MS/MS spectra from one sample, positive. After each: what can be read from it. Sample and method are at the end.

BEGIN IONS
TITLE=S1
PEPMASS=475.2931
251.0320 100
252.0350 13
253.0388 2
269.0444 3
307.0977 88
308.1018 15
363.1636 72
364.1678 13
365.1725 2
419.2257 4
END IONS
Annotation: Best ion formula, uncertain: C26H35N8O+. Another ion of the same compound would help confirm this. Much of the strong signal is not assigned to this ion. Retention 5.6 min.

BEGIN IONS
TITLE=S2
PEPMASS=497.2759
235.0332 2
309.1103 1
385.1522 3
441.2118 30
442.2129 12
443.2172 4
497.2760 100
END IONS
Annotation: Best ion formula, uncertain: C26H34N8NaO+. This scan alone may not settle the call. Estimated probability 0.78. Retention 5.7 min.
Peaks:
m/z 309.1103 C18H14N4Na+
m/z 441.2118 C22H26N8NaO+ (loss of C4H8)
m/z 497.2760 precursor

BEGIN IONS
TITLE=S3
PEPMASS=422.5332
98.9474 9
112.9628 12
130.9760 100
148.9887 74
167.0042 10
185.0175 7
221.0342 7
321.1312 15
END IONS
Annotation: Likely inorganic or metal-containing ion. Estimated probability 0.80. Retention 5.2 min.

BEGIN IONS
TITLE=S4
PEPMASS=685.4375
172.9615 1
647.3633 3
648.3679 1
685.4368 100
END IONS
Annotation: The ion is C42H63NaO4P+. Another ion of the same compound would help confirm this. Retention 7.8 min.

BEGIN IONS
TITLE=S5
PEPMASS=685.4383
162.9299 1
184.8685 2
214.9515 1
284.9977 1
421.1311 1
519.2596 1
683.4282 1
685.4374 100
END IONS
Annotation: Best ion formula, uncertain: C42H63NaO4P+. Another ion of the same compound would help confirm this. Retention 6.9 min.

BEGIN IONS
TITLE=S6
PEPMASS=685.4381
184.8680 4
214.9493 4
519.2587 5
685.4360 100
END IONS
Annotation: The ion is C42H63NaO4P+. Another ion of the same compound would help confirm this. Retention 6.5 min.

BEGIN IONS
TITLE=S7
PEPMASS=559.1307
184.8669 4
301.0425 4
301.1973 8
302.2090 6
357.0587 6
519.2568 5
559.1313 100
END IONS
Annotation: Best ion formula, uncertain: C26H25ClN6NaO3S+. This scan alone may not settle the call. Retention 6.2 min.

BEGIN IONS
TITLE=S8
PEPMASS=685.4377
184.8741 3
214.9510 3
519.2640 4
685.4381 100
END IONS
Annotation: Best ion formula, uncertain: C42H63NaO4P+. This scan alone may not settle the call. Retention 6.5 min.

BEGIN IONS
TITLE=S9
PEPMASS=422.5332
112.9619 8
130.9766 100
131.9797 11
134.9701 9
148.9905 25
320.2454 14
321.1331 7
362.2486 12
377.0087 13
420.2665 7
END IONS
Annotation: Likely inorganic or metal-containing ion. Estimated probability 0.80. Retention 5.2 min.

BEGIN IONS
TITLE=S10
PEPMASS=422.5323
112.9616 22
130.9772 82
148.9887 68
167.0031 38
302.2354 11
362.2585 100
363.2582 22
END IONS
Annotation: Likely inorganic or metal-containing ion. This scan alone may not settle the call. Estimated probability 0.78. Retention 5.3 min.

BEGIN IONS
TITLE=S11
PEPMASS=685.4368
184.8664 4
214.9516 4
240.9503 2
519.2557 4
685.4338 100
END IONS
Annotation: Best ion formula, uncertain: C42H63NaO4P+. This scan alone may not settle the call. Retention 6.5 min.

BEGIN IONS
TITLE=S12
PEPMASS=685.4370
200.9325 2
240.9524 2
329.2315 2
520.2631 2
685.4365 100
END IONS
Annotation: Best ion formula, uncertain: C42H63NaO4P+. This scan alone may not settle the call. Retention 6.6 min.

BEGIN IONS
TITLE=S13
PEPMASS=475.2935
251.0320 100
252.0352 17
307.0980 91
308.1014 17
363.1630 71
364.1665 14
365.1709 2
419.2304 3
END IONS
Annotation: Best ion formula, uncertain: C26H35N8O+. Another ion of the same compound would help confirm this. Much of the strong signal is not assigned to this ion. Retention 5.6 min.

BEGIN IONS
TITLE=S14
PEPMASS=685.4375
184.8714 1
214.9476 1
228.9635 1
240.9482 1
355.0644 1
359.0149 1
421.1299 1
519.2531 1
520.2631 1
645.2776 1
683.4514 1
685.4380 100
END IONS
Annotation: The ion is C42H63NaO4P+. Another ion of the same compound would help confirm this. Retention 6.9 min.

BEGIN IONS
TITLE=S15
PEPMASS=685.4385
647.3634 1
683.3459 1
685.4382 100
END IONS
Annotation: Best ion formula, uncertain: C42H63NaO4P+. Another ion of the same compound would help confirm this. Retention 7.8 min.

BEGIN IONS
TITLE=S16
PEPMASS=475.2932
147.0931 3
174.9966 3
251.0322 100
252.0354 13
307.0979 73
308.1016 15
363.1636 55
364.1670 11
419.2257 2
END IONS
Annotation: Best ion formula, uncertain: C26H35N8O+. Another ion of the same compound would help confirm this. Much of the strong signal is not assigned to this ion. Retention 5.7 min.

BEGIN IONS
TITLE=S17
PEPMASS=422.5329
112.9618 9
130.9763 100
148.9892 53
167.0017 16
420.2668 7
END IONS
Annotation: Likely inorganic or metal-containing ion. This scan alone may not settle the call. Estimated probability 0.78. Retention 5.1 min.

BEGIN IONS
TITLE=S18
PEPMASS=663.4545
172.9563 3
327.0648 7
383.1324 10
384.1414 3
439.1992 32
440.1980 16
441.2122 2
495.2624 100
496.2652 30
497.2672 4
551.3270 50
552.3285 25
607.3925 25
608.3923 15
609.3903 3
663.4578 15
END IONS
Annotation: The ion is C42H64O4P+. This scan alone may not settle the call. Retention 8.5 min.

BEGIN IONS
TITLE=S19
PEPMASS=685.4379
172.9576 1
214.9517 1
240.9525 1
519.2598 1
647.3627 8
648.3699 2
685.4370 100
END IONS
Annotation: Best ion formula, uncertain: C42H63NaO4P+. Another ion of the same compound would help confirm this. Retention 7.8 min.

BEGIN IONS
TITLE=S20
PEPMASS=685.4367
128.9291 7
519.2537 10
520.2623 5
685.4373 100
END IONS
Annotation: Best ion formula, uncertain: C42H63NaO4P+. Another ion of the same compound would help confirm this. Retention 6.3 min.

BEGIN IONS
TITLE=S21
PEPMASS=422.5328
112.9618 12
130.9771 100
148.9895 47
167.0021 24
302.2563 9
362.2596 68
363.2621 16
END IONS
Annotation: Likely inorganic or metal-containing ion. This scan alone may not settle the call. Estimated probability 0.78. Retention 5.2 min.

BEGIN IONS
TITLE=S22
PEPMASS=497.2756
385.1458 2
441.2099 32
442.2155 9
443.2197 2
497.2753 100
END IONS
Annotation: Best ion formula, uncertain: C26H34N8NaO+. This scan alone may not settle the call. Retention 5.7 min.

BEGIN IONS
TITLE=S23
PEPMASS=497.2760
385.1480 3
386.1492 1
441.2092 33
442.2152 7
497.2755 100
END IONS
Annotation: Best ion formula, uncertain: C26H34N8NaO+. This scan alone may not settle the call. Retention 5.7 min.

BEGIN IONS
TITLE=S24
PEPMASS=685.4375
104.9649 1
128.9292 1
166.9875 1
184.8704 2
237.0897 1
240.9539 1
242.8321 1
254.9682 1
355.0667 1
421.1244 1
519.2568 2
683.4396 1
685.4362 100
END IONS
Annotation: Best ion formula, uncertain: C42H63NaO4P+. Another ion of the same compound would help confirm this. Retention 6.8 min.

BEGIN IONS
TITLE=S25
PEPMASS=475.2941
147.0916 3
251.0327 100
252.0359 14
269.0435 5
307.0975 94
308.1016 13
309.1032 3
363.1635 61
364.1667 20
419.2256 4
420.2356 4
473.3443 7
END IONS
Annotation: Best ion formula, uncertain: C26H35N8O+. Another ion of the same compound would help confirm this. Much of the strong signal is not assigned to this ion. Retention 5.6 min.

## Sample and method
Species named by the depositors: Skin microbe isolates
Instrument: impact HD
Sample: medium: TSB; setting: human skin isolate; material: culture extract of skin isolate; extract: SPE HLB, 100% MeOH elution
Study: Human Skin Microbiome Isolates
Repository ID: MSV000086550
